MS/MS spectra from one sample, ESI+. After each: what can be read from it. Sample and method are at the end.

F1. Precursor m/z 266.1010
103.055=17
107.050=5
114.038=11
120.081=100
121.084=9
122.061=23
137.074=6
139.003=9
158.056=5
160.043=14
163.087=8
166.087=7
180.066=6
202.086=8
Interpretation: Likely formula C13H15NO5 ([M+H]+, ion C13H16NO5+). Likely class: Carboxylic acids and derivatives. Estimated probability 0.73. RT 175 s.
Peaks:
103.055 C8H7+
107.050 C7H7O+
120.081 C8H10N+
122.061 C7H8NO+
166.087 C9H12NO2+
180.066 C9H10NO3+ (C4H6O2 lost)
202.086 C12H12NO2+ (CH2O2 + H2O lost)
Ranked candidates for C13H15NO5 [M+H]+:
N-succinyl-phenylalanine, O=C(O)CCC(=O)NC(Cc1ccccc1)C(=O)O: 0.39
CC(C(=O)O)C(=O)NC(Cc1ccccc1)C(=O)O: 0.04
something else: 0.57

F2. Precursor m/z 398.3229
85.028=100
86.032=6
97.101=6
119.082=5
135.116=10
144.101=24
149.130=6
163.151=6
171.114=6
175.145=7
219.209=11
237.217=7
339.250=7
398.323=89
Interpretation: By mass alone: 97.101 C7H13+, 85.028 C4H5O2+. No formula scored well. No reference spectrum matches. RT 374 s.

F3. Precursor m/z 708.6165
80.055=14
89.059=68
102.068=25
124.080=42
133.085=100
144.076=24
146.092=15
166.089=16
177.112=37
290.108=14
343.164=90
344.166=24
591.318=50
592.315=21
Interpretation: By mass alone: 89.059 C4H9O2+. Possible markers: 89.059 (polyethylene glycol unit). No formula scored well. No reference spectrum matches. RT 298 s.

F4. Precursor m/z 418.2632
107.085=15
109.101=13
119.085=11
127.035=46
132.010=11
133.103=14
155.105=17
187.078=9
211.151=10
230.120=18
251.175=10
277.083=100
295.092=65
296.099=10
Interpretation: By mass alone: 109.101 C8H13+. No formula scored well. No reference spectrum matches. RT 284 s.

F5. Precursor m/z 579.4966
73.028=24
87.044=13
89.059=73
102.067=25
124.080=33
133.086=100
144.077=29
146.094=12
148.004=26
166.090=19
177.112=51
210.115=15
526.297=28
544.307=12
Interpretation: By mass alone: 89.059 C4H9O2+, 87.044 C4H7O2+, 73.028 C3H5O2+. Possible markers: 89.059 (polyethylene glycol unit). No formula scored well. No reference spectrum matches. RT 297 s.

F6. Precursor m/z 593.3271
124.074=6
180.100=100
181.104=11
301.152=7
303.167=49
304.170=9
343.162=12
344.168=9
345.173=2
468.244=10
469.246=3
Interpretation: Tentatively Urobilinogen, CCC1=C(C)C(Cc2[nH]c(Cc3[nH]c(CC4NC(=O)C(C)=C4CC)c(C)c3CCC(=O)O)c(CCC(=O)O)c2C)NC1=O (C33H44N4O6, [M+H]+). Likely class: Tetrapyrroles and derivatives. Estimated probability 0.65. RT 316 s.
Peaks:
303.167 C12H23N4O5+
343.162 C14H23N4O6+
Ranked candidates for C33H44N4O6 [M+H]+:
Urobilinogen, CCC1=C(C)C(Cc2[nH]c(Cc3[nH]c(CC4NC(=O)C(C)=C4CC)c(C)c3CCC(=O)O)c(CCC(=O)O)c2C)NC1=O: 0.65
CCC1=C(C)C(Cc2[nH]c(Cc3[nH]c(CC4NC(=O)C(CC)=C4C)c(C)c3CCC(=O)O)c(CCC(=O)O)c2C)NC1=O: 0.06
something else: 0.29

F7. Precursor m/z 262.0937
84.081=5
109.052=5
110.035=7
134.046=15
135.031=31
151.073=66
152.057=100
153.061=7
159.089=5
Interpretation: Likely formula C11H11N5O3 ([M+H]+, ion C11H12N5O3+). Estimated probability 0.74. RT 45 s.
Peaks:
110.035 C4H4N3O+
134.046 C5H4N5+
135.031 C5H3N4O+
152.057 C5H6N5O+

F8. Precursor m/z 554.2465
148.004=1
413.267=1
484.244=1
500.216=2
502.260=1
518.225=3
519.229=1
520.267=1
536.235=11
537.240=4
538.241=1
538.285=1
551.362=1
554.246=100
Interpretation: Losses from the precursor: H2O to 536.235, 2 H2O to 518.225, 3 H2O to 500.216. No formula scored well. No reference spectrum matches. RT 264 s.

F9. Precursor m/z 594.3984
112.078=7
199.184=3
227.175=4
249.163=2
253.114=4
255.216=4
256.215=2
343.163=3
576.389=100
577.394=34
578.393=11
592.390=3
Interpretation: Likely formula C33H55NO8 ([M+H]+, ion C33H56NO8+). Likely class: Steroids and steroid derivatives. Estimated probability 0.90. RT 216 s.
Peaks:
576.389 C33H54NO7+ (H2O lost)
Ranked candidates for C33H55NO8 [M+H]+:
CC1CNC2(OC3CC4C5CCC6CC(OC7OC(CO)C(O)C(O)C7O)CCC6(C)C5CCC4(C)C3C2C)C(O)C1 (in silico): 0.18
something else: 0.82

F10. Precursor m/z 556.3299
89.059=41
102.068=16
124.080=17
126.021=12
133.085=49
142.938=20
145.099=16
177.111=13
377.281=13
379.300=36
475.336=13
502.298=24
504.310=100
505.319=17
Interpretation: Tentative composition C29H50NO7S+. Likely class: Steroids and steroid derivatives. Estimated probability 0.53. RT 296 s.
Peaks:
126.021 C2H8NO3S+
377.281 C27H37O+
502.298 C29H44NO4S+ (3 H2O lost)

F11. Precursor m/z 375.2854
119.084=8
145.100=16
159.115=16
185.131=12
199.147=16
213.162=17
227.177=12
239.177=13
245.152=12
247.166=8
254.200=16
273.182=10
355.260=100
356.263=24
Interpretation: Ranked ion formulas (unconfirmed): C19H39N2O5+, score 0.17. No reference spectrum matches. RT 307 s.

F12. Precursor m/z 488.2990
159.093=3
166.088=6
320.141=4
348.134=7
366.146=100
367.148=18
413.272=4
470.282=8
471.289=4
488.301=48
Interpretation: Tentative composition C26H43NNaO6+. Some main peaks are unassigned, so the spectrum may be mixed. RT 262 s.

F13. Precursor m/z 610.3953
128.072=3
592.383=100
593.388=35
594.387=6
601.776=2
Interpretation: Losses from the precursor: H2O to 592.383. Ranked ion formulas (unconfirmed): C33H56NO9+, score 0.83. Top candidate: [M+H]+ of C33H55NO9. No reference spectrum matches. RT 197 s.

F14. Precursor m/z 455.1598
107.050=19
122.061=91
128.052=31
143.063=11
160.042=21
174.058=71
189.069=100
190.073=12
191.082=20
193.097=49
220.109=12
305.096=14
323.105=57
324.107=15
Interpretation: Likely formula C19H26N4O7S ([M+H]+, ion C19H27N4O7S+). Likely class: Carboxylic acids and derivatives. Estimated probability 0.82. RT 37 s.
Peaks:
107.050 C7H7O+
122.061 C7H8NO+
128.052 C6H10NS+
143.063 C6H11N2S+
160.042 C6H10NO2S+
174.058 C7H12NO2S+
191.082 C10H11N2O2+
193.097 C10H13N2O2+
220.109 C11H14N3O2+
305.096 C15H17N2O3S+
Ranked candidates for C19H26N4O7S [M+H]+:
CC(N)C(=O)NC(C(=O)NC(C(=O)O)C1NC(C(=O)O)C(C)(C)S1)c1ccc(O)cc1 (in silico): 0.10
something else: 0.90

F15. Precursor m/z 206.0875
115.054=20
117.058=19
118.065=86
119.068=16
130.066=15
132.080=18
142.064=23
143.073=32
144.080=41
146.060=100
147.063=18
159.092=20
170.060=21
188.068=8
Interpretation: By mass alone: 130.066 C9H8N+. Possible markers: 130.066 (indole methylene). No formula scored well. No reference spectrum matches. RT 46 s.

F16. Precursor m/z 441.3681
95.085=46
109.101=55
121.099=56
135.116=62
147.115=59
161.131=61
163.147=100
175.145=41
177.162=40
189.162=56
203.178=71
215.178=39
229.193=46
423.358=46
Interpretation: Losses from the precursor: H2O to 423.358. No formula scored well. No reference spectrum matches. RT 363 s.

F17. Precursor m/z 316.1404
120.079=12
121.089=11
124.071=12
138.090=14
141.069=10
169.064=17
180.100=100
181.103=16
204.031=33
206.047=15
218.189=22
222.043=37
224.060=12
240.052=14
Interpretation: No formula scored well. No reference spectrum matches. RT 316 s.

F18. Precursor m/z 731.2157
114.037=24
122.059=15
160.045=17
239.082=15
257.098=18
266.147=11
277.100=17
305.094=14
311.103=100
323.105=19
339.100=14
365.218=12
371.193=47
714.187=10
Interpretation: Tentative composition C32H39N6O10S2+. This scan alone may not settle the call. Estimated probability 0.55. RT 160 s.
Peaks:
114.037 C5H8NS+
122.059 C7H8NO+
714.187 C32H36N5O10S2+ (NH3 lost)
Ranked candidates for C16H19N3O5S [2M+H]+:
Amoxicillin, CC1(C)SC2C(NC(=O)C(N)c3ccc(O)cc3)C(=O)N2C1C(=O)O: 0.27
amoxicillin diketopiperazine, CC1(C)SC(C2NC(=O)C(c3ccc(O)cc3)NC2=O)NC1C(=O)O: 0.04
something else: 0.69

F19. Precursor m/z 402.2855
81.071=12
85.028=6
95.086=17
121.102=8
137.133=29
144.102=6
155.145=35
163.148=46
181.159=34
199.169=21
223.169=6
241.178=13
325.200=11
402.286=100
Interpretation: Likely formula C21H39NO6 ([M+H]+, ion C21H40NO6+). Estimated probability 0.87. RT 270 s.
Peaks:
81.071 C6H9+
85.028 C4H5O2+
95.086 C7H11+
121.102 C9H13+
137.133 C10H17+
144.102 C7H14NO2+
163.148 C12H19+
181.159 C12H21O+
199.169 C12H23O2+
223.169 C14H23O2+
241.178 C14H25O3+
325.200 C18H29O5+ (C3H11NO lost)
402.286 C21H40NO6+ (precursor)

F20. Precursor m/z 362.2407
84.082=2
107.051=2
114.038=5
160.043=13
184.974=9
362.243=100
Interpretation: The ion is C18H33N3NaO3+. Another ion of the same compound would help confirm this. RT 167 s.

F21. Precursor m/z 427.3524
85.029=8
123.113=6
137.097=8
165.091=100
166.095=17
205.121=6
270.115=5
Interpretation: Ranked ion formulas (unconfirmed): C24H47N2O4+, score 0.55. Top candidate: [M+H]+ of C24H46N2O4. Under C24H47N2O4+: assigned ions: 205.121 C13H17O2+, 165.091 C10H13O2+, 137.097 C9H13O+, 85.029 C4H5O2+. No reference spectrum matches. RT 431 s.

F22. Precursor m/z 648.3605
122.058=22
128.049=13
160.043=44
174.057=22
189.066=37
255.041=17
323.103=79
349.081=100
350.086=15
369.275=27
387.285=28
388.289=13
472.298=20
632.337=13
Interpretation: By mass alone: 128.049 C9H6N+. No formula scored well. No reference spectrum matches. RT 367 s.

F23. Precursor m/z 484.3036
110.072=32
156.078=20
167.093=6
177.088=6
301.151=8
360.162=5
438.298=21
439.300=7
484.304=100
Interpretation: Likely formula C24H41N3O7 ([M+H]+, ion C24H42N3O7+). Likely class: Carboxylic acids and derivatives. Estimated probability 0.79. RT 223 s.
Peaks:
167.093 C6H15O5+
177.088 C6H13N2O4+
438.298 C23H40N3O5+ (CH2O2 lost)
484.304 C24H42N3O7+ (precursor)
Ranked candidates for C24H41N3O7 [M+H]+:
CC(CCCCCCCCCC(=O)NC(Cc1cnc[nH]1)C(=O)O)OC1OC(C)C(O)CC1O (in silico): 0.11
something else: 0.89

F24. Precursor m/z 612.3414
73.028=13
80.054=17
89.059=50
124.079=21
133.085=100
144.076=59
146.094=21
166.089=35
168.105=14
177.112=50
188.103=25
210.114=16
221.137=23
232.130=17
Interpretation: By mass alone: 144.076 C5H10N3O2+, 89.059 C4H9O2+, 73.028 C3H5O2+. Possible markers: 89.059 (polyethylene glycol unit). No formula scored well. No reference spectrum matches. RT 299 s.

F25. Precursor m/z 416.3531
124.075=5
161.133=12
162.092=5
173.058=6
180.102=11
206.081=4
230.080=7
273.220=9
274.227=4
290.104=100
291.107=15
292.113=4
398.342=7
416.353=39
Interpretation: Likely formula C27H45NO2 ([M+H]+, ion C27H46NO2+). Some main peaks are unassigned, so the spectrum may be mixed. RT 245 s.

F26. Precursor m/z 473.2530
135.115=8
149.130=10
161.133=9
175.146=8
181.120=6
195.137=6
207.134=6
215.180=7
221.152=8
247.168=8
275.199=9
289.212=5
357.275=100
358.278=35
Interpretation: Tentative composition C24H41O7S+. This scan alone may not settle the call. Some main peaks are unassigned, so the spectrum may be mixed. RT 305 s.

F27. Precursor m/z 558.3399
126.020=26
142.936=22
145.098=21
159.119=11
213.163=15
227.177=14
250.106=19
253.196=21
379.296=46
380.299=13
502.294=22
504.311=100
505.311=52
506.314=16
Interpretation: Likely formula C29H51NO7S ([M+H]+, ion C29H52NO7S+). Likely class: Steroids and steroid derivatives. Estimated probability 0.89. RT 299 s.
Peaks:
126.020 C5H4NO3+
213.163 C16H21+
250.106 C13H16NO4+
253.196 C19H25+
379.296 C27H39O+
Ranked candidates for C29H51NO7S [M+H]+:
CC(CCCC(C)C1CCC2C3C(O)CC4CC(O)CCC4(C)C3CC(O)C12C)C(=O)NCCS(=O)(=O)O: 0.40
CC(CCCC(C)C1CCC2C3C(O)CC4CC(O)CC(O)C4(C)C3CCC12C)C(=O)NCCS(=O)(=O)O: 0.05
something else: 0.55

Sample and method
Source: Homo sapiens
MS platform: maXis
Preparation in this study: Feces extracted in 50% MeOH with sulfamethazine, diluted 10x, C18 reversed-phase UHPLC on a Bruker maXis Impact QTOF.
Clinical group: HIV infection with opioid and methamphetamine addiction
Method: C18 RP-UHPLC, Bruker maXis Impact
Material: feces
Extract: 50% methanol
Treatment: no buffer
Study: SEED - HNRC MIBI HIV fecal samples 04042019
